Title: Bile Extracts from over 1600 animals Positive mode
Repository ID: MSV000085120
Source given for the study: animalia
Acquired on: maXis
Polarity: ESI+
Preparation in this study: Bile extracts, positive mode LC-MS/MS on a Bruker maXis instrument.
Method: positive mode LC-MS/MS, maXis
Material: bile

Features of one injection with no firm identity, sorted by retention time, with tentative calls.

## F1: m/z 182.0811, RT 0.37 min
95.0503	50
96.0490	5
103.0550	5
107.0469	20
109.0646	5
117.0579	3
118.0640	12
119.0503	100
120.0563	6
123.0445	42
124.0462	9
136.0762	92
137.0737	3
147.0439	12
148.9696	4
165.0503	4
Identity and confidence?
Tyrosine, NC(Cc1ccc(O)cc1)C(=O)O; C9H11NO3, [M+H]+. No standard was run.

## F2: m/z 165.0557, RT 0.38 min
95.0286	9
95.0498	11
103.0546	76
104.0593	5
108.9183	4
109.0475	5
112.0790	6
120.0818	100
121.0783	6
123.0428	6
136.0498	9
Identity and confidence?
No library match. No confident formula. By mass alone: 103.0546 C8H7+, 95.0498 C6H7O+.

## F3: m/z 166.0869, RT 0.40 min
95.0575	8
102.0479	5
103.0238	3
103.0559	86
104.0568	6
107.0442	4
119.0485	4
119.0695	5
120.0456	5
120.0808	100	C8H10N+ (loss of CH2O2)
121.0846	12
Identity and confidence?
Likely formula C9H11NO2 ([M+H]+, ion C9H12NO2+). This scan alone may not settle the call.
Structure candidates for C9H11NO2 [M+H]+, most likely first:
  49% Phenylalanine, NC(Cc1ccccc1)C(=O)O
  51% other

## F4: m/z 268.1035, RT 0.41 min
130.0649	3
135.0287	6
136.0473	5
137.0414	16
152.0263	10
152.0581	100	C7H8N2O2+•
153.0453	16
154.0163	3
Best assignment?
[M+H]+ of C10H13N5O4, probably Adenosine, Nc1ncnc2c1ncn2C1OC(CO)C(O)C1O. This scan alone may not settle the call.
Structure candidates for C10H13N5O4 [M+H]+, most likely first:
  77% Adenosine, Nc1ncnc2c1ncn2C1OC(CO)C(O)C1O
  23% other

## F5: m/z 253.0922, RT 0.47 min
98.0609	4	C5H8NO+
110.0343	5	C4H4N3O+
119.0342	8
131.1260	4
136.0673	8
137.0172	11
137.0462	100	C5H5N4O+
138.0448	10
144.0246	4
162.0727	5
163.0810	4
167.1177	4
170.0168	4
178.1009	5
185.9854	5
190.9407	5
194.1139	4
195.0688	4
195.1111	40
196.1180	5
What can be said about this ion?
Tentatively Deoxyinosine, O=c1[nH]cnc2c1ncn2C1CC(O)C(CO)O1 or a related isomer (C10H12N4O4, [M+H]+). Likely class: Purine nucleosides.
Structure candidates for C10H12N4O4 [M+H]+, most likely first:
  38% Deoxyinosine, O=c1[nH]cnc2c1ncn2C1CC(O)C(CO)O1
  3% 1-[4-hydroxy-5-(hydroxymethyl)oxolan-2-yl]-7H-purin-6-one, O=c1c2[nH]cnc2ncn1C1CC(O)C(CO)O1
  59% other

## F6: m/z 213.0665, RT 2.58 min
133.0107	3
134.0606	6
138.1184	4
138.1422	3
140.0488	9	C10H6N+ (loss of C2H3NO2)
155.0979	3
167.0585	14
168.0453	4
185.0239	8
185.0715	100	C11H9N2O+ (loss of CO)
186.0731	15
213.0647	4	precursor
Identity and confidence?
Likely formula C12H8N2O2 ([M+H]+, ion C12H9N2O2+). This scan alone may not settle the call.
Structure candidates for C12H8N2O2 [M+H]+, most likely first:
  11% 9H-beta-carboline-3-carboxylic acid, O=C(O)c1cc2c3ccccc3nc-2c[nH]1
  4% 9H-pyrido[3,4-b]indole-3-carboxylic acid, O=C(O)c1cc2c(cn1)[nH]c1ccccc12
  85% other

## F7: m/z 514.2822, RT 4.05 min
126.0219	39	C2H8NO3S+
145.0977	8
161.1315	9	C12H17+
185.1318	8	C14H17+
197.1299	10
199.1477	17	C15H19+
208.0662	21
209.1276	9
211.1485	16	C16H19+
213.1619	12
225.1639	18	C17H21+
227.1428	63	C16H19O+
228.1483	9
235.1517	26	C15H23S+
243.1420	12	C13H23O2S+
249.1678	9
253.1576	30	C18H21O+
307.2377	21
308.2475	9
317.2209	30
318.2322	11	C24H30+•
335.2384	100
336.2417	21
353.2473	40	C24H33O2+
354.2441	9
371.2476	12
460.2544	31	C26H38NO4S+ (loss of 3 H2O)
478.2553	20
Which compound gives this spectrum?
[M+H]+ of C26H43NO7S; best candidate, uncertain: 7-oxo-taurodeoxycholate, CC(CCC(=O)NCCS(=O)(=O)O)C1CCC2C3C(=O)CC4CC(O)CCC4(C)C3CC(O)C12C.
Structure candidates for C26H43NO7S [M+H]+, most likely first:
  69% 7-oxo-taurodeoxycholate, CC(CCC(=O)NCCS(=O)(=O)O)C1CCC2C3C(=O)CC4CC(O)CCC4(C)C3CC(O)C12C
  31% other

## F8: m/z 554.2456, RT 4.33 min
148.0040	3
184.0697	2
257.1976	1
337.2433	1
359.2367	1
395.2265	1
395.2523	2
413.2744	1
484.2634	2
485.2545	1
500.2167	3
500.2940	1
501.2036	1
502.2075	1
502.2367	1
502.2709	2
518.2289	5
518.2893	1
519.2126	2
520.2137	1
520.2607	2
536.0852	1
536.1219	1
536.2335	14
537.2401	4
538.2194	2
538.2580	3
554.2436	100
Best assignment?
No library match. Ranked ion formulas (unconfirmed): C27H35F3N3O6+ (74% of fragment height). Neutral losses: H2O to 536.2335, H2S to 520.2607, 3 H2O to 500.2167.

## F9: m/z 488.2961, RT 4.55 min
158.0661	1
159.1196	1
171.1177	1	C13H15+
209.1278	1
210.1378	1
211.1471	1	C16H19+
213.1657	1
214.1664	1
227.1457	1
229.1569	1
319.2225	1	C18H32NaO3+
320.2447	1	C16H34NO5+
337.2458	1
338.2193	1
338.2594	1
395.2518	1
412.2888	3
413.1919	1
413.2661	11	C24H38NaO4+ (loss of C2H5NO2)
414.2662	2	C25H36NO4+ (loss of CH7NaO2)
415.2648	1
430.2879	1
431.2847	1
470.2845	8	C26H41NNaO5+ (loss of H2O)
471.2881	2
486.2427	2
488.2968	100	precursor
Which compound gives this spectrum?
[M+Na]+ of C26H43NO6; best candidate, uncertain: glycocholic acid, CC(CCC(=O)NCC(=O)O)C1CCC2C3C(O)CC4CC(O)CCC4(C)C3CC(O)C12C.
Structure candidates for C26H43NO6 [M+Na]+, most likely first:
  55% glycocholic acid, CC(CCC(=O)NCC(=O)O)C1CCC2C3C(O)CC4CC(O)CCC4(C)C3CC(O)C12C
  4% CC(CCC(=O)NCC(=O)O)C1CCC2C3CC(O)C4CC(O)CCC4(C)C3CC(O)C12C
  41% other

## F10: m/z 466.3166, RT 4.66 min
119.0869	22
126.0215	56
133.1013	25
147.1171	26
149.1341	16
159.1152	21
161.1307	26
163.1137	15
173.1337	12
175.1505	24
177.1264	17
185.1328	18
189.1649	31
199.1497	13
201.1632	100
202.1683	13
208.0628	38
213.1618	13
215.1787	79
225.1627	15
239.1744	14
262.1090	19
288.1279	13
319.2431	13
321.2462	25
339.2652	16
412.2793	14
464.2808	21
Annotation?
The ion is C26H44NO6+. This scan alone may not settle the call.

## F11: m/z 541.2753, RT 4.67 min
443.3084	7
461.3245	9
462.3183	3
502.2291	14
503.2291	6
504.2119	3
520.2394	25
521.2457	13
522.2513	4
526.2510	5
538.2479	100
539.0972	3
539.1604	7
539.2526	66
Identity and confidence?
Best ion formula, uncertain: C29H42NaO8+. Some main peaks are unassigned, so the spectrum may be mixed.

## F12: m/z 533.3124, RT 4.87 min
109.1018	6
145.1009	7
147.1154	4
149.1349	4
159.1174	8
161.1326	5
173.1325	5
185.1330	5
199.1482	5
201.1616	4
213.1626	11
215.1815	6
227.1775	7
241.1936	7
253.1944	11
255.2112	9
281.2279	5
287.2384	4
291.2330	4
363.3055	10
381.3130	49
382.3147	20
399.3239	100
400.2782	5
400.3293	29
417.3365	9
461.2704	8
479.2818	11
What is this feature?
The ion is C27H49O8S+. Some main peaks are unassigned, so the spectrum may be mixed.

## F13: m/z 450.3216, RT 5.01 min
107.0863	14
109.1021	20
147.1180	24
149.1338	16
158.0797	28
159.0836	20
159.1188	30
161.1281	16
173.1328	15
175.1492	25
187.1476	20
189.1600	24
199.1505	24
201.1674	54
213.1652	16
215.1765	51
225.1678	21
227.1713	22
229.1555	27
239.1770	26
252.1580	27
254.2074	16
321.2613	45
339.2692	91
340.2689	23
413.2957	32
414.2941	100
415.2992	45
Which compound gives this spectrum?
The ion is C26H44NO5+. This scan alone may not settle the call.

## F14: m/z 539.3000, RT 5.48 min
441.3371	12
442.3329	4
459.2698	8
459.3433	100	C27H48NaO4+ (loss of SO3)
460.3449	31
477.3539	4
Which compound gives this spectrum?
Likely formula C27H48O7S ([M+Na]+, ion C27H48NaO7S+). This scan alone may not settle the call.
Structure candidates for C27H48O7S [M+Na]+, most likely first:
  6% CC(CO)CCCC(C)C1CCC2C3C(O)CC4C(O)C(OS(=O)(=O)O)CCC4(C)C3CCC12C
  6% CC(C)C(CCC(C)C1CC(O)C2C3CC(O)C4CC(O)CCC4(C)C3CCC12C)OS(=O)(=O)O
  88% other

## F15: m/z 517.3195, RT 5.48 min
95.0862	6	C7H11+
105.0739	7	C5H13S+
145.1010	10	C11H13+
147.1171	17	C11H15+
159.1165	12	C12H15+
161.1330	12	C12H17+
171.1157	6	C13H15+
173.1332	8	C13H17+
187.1486	7	C14H19+
199.1477	10	C15H19+
201.1604	7
213.1637	31	C16H21+
227.1761	16
241.1976	9	C15H29S+
253.1907	7
254.2016	7
255.2125	15	C16H31S+
355.1872	6
365.3198	37
366.3231	8
369.2117	5	C20H33O4S+
383.3292	30
384.3353	14
463.1970	5
463.2852	100	C27H43O4S+ (loss of 3 H2O)
464.2842	27
465.2779	7
465.3005	7
What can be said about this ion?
Likely formula C27H48O7S ([M+H]+, ion C27H49O7S+). This scan alone may not settle the call.

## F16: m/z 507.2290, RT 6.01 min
104.1054	7
105.0027	4
105.0364	25
106.0356	7
117.0688	21	C9H9+
122.0119	5
134.1015	5
154.0258	27	C7H6O4+•
167.0298	5
184.0566	8
184.0742	8	C12H10NO+
197.0748	4
210.0542	13	C13H8NO2+
221.9861	4
224.0986	10
228.0429	6
228.0639	7	C13H10NO3+
236.9245	5
238.0626	5
238.1225	100	C16H16NO+
239.0999	10
239.1301	17	C16H17NO+•
256.1367	12
304.2997	19
322.3002	11
378.9894	5
383.3148	5
458.3139	6
Annotation?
[M+H]+ of C32H30N2O4; best candidate, uncertain: Asperphenamate, O=C(NC(COC(=O)C(Cc1ccccc1)NC(=O)c1ccccc1)Cc1ccccc1)c1ccccc1.
Structure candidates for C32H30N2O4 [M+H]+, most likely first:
  51% Asperphenamate, O=C(NC(COC(=O)C(Cc1ccccc1)NC(=O)c1ccccc1)Cc1ccccc1)c1ccccc1
  49% other

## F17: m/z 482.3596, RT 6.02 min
104.0122	3
104.1067	74	C5H14NO+
105.1070	4
107.0854	4	C8H11+
124.9738	4
125.0000	30	C2H6O4P+
126.0072	4
184.0173	7
184.0732	100	C5H15NO4P+
185.0795	10
198.9600	3
221.0470	5
250.7995	3
259.0528	3
339.2874	3
340.2853	5
482.3546	30	precursor
Identity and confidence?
Probably LPC O-16:0, C24H52NO6P, as [M+H]+.

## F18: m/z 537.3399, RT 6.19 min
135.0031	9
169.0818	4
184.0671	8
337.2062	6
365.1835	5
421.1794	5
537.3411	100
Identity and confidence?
Best ion formula, uncertain: C28H50NaO8+. This ion alone may not settle the call.

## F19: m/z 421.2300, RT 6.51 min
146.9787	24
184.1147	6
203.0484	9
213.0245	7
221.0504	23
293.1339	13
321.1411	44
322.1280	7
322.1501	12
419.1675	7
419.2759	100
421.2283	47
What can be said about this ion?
The ion is C18H39NaO7P+. This scan alone may not settle the call.
